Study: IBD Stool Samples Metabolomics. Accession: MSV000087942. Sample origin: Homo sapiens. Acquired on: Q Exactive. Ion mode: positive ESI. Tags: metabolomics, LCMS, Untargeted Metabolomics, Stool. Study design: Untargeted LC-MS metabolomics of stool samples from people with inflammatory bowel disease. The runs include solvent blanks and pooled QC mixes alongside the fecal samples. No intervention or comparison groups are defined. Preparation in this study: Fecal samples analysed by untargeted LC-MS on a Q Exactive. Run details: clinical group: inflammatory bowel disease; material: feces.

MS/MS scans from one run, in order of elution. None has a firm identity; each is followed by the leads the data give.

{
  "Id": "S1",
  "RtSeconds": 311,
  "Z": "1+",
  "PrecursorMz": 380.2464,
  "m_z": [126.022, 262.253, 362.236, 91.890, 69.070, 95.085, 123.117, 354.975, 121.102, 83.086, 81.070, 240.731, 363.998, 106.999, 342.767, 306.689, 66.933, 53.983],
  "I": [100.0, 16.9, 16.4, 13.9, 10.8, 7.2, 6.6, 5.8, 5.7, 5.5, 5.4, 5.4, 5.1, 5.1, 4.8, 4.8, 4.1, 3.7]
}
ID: Ion C18H38NO5S+, likely [M+H]+ of C18H37NO5S; structure open. Estimated probability 0.78.
Chance of each structure for C18H37NO5S [M+H]+: 2-(16-hydroxyhexadecanoylamino)ethanesulfonic acid, O=C(CCCCCCCCCCCCCCCO)NCCS(=O)(=O)O, p=0.19; CCCCCCCCCCCCCC(O)CC(=O)NCCS(=O)(=O)O (in silico), p=0.07; other, p=0.74
Assigned peaks: 362.236 = C18H36NO4S+ (H2O lost); 126.022 = C2H8NO3S+; 123.117 = C9H15+; 121.102 = C9H13+; 106.999 = C2H3O5+; 95.085 = C7H11+; 83.086 = C6H11+; 81.070 = C6H9+; 69.070 = C5H9+

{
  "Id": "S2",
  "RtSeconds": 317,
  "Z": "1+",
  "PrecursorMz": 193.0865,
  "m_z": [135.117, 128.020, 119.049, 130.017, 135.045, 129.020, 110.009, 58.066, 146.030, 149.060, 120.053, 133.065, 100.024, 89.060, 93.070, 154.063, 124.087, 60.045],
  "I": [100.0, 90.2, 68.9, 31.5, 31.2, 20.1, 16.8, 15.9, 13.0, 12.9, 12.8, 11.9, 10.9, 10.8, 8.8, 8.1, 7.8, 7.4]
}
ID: Ion formula probably C11H13O3+. This spectrum alone may not be enough to confirm it. Some main peaks are unassigned, so the spectrum may be mixed.

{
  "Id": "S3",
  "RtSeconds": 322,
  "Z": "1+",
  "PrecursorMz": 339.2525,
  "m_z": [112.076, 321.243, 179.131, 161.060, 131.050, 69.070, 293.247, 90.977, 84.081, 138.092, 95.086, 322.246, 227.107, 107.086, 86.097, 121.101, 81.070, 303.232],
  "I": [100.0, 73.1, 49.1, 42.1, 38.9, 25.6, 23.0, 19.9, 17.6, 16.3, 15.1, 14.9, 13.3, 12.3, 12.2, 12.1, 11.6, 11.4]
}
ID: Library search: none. Formula: undetermined. Precursor loses H2O to 321.243, 2 H2O to 303.232, CH2O2 to 293.247. Low-mass fragments fit 138.092 C8H12NO+, 121.101 C9H13+, 112.076 C6H10NO+, 107.086 C8H11+, 95.086 C7H11+, 86.097 C5H12N+, 84.081 C5H10N+, 81.070 C6H9+, 69.070 C5H9+. Commonly read as 84.081 (lysine or pipecolate immonium), though other structures fit.
